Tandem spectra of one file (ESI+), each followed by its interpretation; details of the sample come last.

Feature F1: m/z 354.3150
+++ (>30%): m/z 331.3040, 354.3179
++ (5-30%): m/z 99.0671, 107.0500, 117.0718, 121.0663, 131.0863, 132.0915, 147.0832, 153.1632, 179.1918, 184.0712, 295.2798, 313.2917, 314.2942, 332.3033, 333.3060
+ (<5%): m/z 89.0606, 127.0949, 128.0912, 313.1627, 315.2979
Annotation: Small ions: 153.1632 C11H21+, 107.0500 C7H7O+. No formula scored well. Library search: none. Elutes at 7.9 min.

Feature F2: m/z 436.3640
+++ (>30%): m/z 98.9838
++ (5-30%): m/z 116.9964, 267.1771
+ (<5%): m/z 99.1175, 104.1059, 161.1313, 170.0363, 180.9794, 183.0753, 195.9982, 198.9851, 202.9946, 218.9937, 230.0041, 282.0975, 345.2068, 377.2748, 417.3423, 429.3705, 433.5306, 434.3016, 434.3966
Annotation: [M+H]+ of C24H51O4P; a weak lead is Tris(2-ethylhexyl)phosphate, CCCCC(CC)COP(=O)(OCC(CC)CCCC)OCC(CC)CCCC or something close to it. What was isolated is the M+1 isotope of that ion. Estimated probability 0.60. Elutes at 8.3 min.

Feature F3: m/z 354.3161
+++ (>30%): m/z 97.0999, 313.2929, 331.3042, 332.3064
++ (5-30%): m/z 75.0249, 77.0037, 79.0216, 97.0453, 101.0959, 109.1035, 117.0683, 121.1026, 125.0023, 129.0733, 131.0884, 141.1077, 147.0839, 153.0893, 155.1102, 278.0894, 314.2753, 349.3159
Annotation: Small ions: 97.0999 C7H13+. No formula scored well. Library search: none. Elutes at 8.3 min.

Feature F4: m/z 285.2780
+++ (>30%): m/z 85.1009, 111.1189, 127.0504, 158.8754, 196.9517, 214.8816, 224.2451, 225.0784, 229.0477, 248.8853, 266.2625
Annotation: Likely formula C18H36O2 ([M+H]+, ion C18H37O2+). Elutes at 8.2 min.

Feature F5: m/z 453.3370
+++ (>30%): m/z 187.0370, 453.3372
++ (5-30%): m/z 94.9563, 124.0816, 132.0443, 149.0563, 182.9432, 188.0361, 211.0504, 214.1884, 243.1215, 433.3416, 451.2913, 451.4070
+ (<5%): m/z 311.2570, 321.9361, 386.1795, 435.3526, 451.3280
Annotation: Tentative composition C30H45O3+. Elutes at 8.3 min.

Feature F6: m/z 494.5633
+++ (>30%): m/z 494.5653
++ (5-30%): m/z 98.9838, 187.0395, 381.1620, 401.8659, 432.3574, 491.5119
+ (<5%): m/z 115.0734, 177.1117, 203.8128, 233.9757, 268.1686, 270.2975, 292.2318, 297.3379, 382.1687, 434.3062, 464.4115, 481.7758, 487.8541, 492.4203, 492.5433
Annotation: Tentative composition C34H72N+. A better scan would help confirm this. Elutes at 8.3 min.

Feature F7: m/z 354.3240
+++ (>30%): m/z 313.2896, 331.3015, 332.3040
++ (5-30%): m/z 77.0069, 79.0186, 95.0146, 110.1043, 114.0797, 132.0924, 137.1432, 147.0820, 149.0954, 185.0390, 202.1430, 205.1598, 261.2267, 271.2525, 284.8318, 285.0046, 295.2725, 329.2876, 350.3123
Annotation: Small ions: 79.0186 C5H3O+. No formula scored well. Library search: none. Elutes at 7.8 min.

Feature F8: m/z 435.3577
+++ (>30%): m/z 98.9839 [H4O4P+]
++ (5-30%): m/z 85.0517, 85.1013 [C6H13+], 98.9552, 113.1313 [C8H17+], 116.9903, 154.9994, 199.9084, 381.3090
+ (<5%): m/z 103.0480, 392.2655
Annotation: Tentatively Tris(2-ethylhexyl)phosphate, CCCCC(CC)COP(=O)(OCC(CC)CCCC)OCC(CC)CCCC (C24H51O4P, [M+H]+). Likely class: Organic phosphoric acids and derivatives. A better scan would help confirm this. Estimated probability 0.56. Elutes at 7.8 min.
Chance of each structure for C24H51O4P [M+H]+: Tris(2-ethylhexyl)phosphate, CCCCC(CC)COP(=O)(OCC(CC)CCCC)OCC(CC)CCCC (56%); something else (44%)

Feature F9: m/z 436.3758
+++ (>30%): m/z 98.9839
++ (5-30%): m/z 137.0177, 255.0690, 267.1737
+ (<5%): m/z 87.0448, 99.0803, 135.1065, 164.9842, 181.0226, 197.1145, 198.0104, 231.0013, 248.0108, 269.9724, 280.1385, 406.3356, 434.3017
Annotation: Tentative composition C27H50NO3+. A better scan would help confirm this. Some main peaks are unassigned, so the spectrum may be mixed. Elutes at 8.1 min.

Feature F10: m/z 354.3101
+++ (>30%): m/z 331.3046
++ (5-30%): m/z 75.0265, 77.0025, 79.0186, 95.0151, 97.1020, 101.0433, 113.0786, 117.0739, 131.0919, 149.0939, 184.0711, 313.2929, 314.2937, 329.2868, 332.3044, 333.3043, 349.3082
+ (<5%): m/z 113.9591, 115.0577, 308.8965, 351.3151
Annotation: Small ions: 97.1020 C7H13+, 79.0186 C5H3O+. No formula scored well. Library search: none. Elutes at 7.8 min.

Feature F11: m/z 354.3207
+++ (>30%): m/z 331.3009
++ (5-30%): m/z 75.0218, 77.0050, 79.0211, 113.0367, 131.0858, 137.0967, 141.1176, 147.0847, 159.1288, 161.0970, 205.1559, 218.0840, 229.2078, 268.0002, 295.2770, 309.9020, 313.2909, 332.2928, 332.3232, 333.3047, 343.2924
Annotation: Small ions: 137.0967 C9H13O+, 131.0858 C10H11+. No formula scored well. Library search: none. Elutes at 8.3 min.

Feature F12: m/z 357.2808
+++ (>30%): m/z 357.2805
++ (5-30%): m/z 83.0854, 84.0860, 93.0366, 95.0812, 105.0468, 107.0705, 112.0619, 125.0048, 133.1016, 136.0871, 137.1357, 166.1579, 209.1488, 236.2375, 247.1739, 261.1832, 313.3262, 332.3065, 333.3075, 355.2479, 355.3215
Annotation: Tentative composition C24H37O2+. A better scan would help confirm this. Elutes at 8.1 min.

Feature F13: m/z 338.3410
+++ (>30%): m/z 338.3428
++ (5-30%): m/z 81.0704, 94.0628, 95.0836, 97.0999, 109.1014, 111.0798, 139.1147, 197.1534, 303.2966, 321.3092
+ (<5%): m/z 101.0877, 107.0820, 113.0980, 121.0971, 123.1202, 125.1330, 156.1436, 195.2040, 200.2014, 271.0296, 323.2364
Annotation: The ion is C22H44NO+. Elutes at 8.4 min.

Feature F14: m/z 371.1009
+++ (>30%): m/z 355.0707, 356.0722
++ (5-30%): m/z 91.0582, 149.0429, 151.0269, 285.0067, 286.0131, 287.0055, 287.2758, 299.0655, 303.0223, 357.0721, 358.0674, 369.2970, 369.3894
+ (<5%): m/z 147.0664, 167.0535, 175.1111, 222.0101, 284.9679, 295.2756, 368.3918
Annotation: Reads as siloxane background ion. Estimated probability 0.95. Elutes at 8.2 min.

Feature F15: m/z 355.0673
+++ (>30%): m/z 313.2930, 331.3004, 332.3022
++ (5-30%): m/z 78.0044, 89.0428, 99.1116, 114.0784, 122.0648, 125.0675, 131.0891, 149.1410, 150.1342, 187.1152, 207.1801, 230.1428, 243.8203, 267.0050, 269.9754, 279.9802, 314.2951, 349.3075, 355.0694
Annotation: No formula scored well. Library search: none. Elutes at 8.2 min.

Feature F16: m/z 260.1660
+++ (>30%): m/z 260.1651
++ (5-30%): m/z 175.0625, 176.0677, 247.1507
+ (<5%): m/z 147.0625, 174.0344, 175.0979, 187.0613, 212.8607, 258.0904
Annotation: Tentative composition C16H22NO2+. Elutes at 8.3 min.

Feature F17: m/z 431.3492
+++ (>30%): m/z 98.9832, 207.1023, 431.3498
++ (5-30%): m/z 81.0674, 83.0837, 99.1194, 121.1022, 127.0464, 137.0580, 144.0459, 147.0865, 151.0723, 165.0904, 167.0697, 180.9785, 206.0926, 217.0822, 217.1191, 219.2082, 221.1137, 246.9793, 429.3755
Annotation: Tentative composition C28H47O3+. A better scan would help confirm this. Elutes at 8.3 min.

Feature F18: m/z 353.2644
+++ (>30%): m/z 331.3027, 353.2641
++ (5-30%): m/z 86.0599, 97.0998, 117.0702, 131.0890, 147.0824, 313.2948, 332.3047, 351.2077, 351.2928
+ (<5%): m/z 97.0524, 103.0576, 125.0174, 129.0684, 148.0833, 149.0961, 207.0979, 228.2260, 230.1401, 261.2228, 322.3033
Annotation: Tentative composition C19H38NaO4+. This ion alone may not settle the call. Some main peaks are unassigned, so the spectrum may be mixed. Elutes at 7.3 min.

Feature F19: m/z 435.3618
+++ (>30%): m/z 98.9836 [H4O4P+]
++ (5-30%): m/z 116.9932, 167.0697, 194.9957, 195.9941, 433.2964
+ (<5%): m/z 83.0890, 95.0380, 97.0570, 99.0996, 99.1141, 100.9896, 140.0099, 162.1118, 178.9937, 183.0011, 196.9751, 200.9773, 202.0826, 267.1754, 316.0836, 433.3614
Annotation: Likely formula C24H51O4P ([M+H]+, ion C24H52O4P+). A better scan would help confirm this. Estimated probability 0.83. Elutes at 8.6 min.
Chance of each structure for C24H51O4P [M+H]+: Tris(2-ethylhexyl)phosphate, CCCCC(CC)COP(=O)(OCC(CC)CCCC)OCC(CC)CCCC (27%); trioctyl phosphate, CCCCCCCCOP(=O)(OCCCCCCCC)OCCCCCCCC (4%); didodecyl hydrogen phosphate, CCCCCCCCCCCCOP(=O)(O)OCCCCCCCCCCCC (3%); something else (66%)

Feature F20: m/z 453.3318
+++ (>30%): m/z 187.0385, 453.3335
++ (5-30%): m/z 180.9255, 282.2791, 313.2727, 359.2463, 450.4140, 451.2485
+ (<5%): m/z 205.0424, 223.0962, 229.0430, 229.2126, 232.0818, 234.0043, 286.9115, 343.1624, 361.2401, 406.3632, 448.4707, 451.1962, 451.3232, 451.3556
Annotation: Tentative composition C28H46NaO3+. This ion alone may not settle the call. Elutes at 8.2 min.

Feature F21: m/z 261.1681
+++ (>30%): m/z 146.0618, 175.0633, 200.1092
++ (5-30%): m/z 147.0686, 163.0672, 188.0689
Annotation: Tentative composition C16H22NO2+. What was isolated is the M+1 isotope of that ion. Elutes at 7.8 min.

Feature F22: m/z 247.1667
+++ (>30%): m/z 124.0860 [C6H10N3+]
++ (5-30%): m/z 125.0895, 143.9379, 148.0887, 189.1165, 190.1182, 206.1006, 206.1436
Annotation: The ion is C12H19N6+. A better scan would help confirm this. Estimated probability 0.92. Elutes at 7.6 min.

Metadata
Instrument: maXis
Study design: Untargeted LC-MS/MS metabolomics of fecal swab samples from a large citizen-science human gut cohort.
Run type: blank
Dataset: AmericanGut3K dataset
